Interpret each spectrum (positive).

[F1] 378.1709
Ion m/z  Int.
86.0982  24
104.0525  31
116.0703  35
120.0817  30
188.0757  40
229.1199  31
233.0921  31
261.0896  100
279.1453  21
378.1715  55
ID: By mass alone: 116.0703 C5H10NO2+. Retention time: 134 s.

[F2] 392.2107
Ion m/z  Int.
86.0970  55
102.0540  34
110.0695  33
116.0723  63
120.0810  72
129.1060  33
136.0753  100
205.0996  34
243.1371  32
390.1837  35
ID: By mass alone: 120.0810 C8H10N+, 102.0540 C4H8NO2+, 86.0970 C5H12N+. Commonly read as 120.0810 (phenylalanine immonium), 86.0970 (leucine or isoleucine immonium), though other structures fit. Retention time: 137 s.

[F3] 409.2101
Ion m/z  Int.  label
86.0987  100
102.0565  25  C4H8NO2+
110.0714  24
120.0826  53
129.1017  42  C6H13N2O+
136.0772  86  C8H10NO+
147.1144  30
247.1318  32
322.1425  30
407.1861  44
ID: Composition C22H30N2NaO4+; not identified further. Likely class: Carboxylic acids and derivatives. This ion alone may not settle the call. Estimated probability 0.91. Retention time: 153 s.

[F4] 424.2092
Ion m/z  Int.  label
86.0985  36
129.1033  24  C6H13N2O+
136.0768  100  C8H10NO+
187.1450  14  C9H19N2O2+
213.1233  23  C10H17N2O3+
265.1192  31
293.1123  66  C14H17N2O5+
294.1212  19
422.2082  26
424.2043  36  C20H30N3O7+ (precursor)
ID: Best ion formula, uncertain: C20H30N3O7+. Estimated probability 0.58. Retention time: 160 s.
Possible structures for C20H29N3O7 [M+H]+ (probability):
  Tyr-Glu-Leu, CC(C)CC(NC(=O)C(CCC(=O)O)NC(=O)C(N)Cc1ccc(O)cc1)C(=O)O: 0.14
  Tyr-Glu-Ile, CCC(C)C(NC(=O)C(CCC(=O)O)NC(=O)C(N)Cc1ccc(O)cc1)C(=O)O: 0.11
  Glu-Tyr-Ile, CCC(C)C(NC(=O)C(Cc1ccc(O)cc1)NC(=O)C(N)CCC(=O)O)C(=O)O: 0.07
  Glu-Tyr-Leu, CC(C)CC(NC(=O)C(Cc1ccc(O)cc1)NC(=O)C(N)CCC(=O)O)C(=O)O: 0.05
  not listed: 0.63

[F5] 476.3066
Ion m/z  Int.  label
86.0975  22
89.0610  68  C4H9O2+
120.0821  41
129.1031  32
133.0879  38
177.1124  21  C8H17O4+
229.1479  43
459.2788  100  C20H43O11+
474.2877  30
476.3044  89  C20H46NO11+ (precursor)
ID: Best ion formula, uncertain: C20H46NO11+. Estimated probability 0.58. Retention time: 170 s.

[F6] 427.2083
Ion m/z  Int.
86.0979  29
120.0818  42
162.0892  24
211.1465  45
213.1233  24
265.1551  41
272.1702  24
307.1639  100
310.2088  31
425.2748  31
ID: Mass differences fit C6H10O5 to 265.1551. By mass alone: 86.0979 C5H12N+. Commonly read as 86.0979 (leucine or isoleucine immonium), though other structures fit. Retention time: 188 s.

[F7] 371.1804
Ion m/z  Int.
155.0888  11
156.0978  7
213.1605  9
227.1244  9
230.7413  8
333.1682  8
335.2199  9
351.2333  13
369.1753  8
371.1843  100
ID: Best ion formula, uncertain: C20H28NaO5+. A better scan would help confirm this. Retention time: 250 s.

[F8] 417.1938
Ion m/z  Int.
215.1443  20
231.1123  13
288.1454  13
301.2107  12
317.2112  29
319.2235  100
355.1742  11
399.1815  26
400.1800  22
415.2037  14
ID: Mass differences fit H2O to 399.1815. Retention time: 253 s.

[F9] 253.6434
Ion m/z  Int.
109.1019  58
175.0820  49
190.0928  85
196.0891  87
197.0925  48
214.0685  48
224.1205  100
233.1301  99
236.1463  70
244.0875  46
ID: Unknown. Retention time: 385 s.

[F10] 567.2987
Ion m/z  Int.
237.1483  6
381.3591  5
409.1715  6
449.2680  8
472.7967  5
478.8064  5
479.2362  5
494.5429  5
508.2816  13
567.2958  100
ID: Unassigned. Retention time: 531 s.

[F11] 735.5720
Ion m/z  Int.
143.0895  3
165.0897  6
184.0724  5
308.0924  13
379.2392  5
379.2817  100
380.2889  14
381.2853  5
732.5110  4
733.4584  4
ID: Best ion formula, uncertain: C42H80NaO8+. A better scan would help confirm this. Estimated probability 0.78. Retention time: 605 s.

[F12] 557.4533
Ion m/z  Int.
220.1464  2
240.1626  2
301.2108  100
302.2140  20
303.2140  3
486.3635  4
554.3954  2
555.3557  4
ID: Formula candidates: C31H61N2O6+ 0.13. Retention time: 622 s.

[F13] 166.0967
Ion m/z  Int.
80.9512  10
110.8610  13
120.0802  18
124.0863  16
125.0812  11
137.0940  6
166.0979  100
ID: Ion C8H12N3O+, likely [M+H]+ of C8H11N3O; structure open. Retention time: 653 s.

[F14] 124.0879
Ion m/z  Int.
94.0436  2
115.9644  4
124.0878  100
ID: Composition C6H10N3+; not identified further. A better scan would help confirm this. Retention time: 696 s.

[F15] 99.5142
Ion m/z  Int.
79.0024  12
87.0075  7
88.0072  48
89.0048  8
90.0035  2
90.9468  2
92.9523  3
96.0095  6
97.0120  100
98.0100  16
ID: Not annotated. Retention time: 883 s.

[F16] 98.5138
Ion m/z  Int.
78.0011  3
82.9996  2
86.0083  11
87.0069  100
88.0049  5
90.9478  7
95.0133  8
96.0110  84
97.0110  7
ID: Unassigned. Retention time: 889 s.

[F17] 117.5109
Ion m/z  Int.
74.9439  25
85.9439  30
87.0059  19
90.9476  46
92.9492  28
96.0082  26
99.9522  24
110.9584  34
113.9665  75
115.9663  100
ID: Not annotated. Retention time: 899 s.

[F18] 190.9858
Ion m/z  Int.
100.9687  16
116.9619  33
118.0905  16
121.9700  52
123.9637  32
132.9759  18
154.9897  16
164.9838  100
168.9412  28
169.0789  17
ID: Likely inorganic or metal-containing ion. A better scan would help confirm this. Estimated probability 0.75. Retention time: 901 s.

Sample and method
Organism or sample type: Mus musculus
Acquired on: maXis
Preparation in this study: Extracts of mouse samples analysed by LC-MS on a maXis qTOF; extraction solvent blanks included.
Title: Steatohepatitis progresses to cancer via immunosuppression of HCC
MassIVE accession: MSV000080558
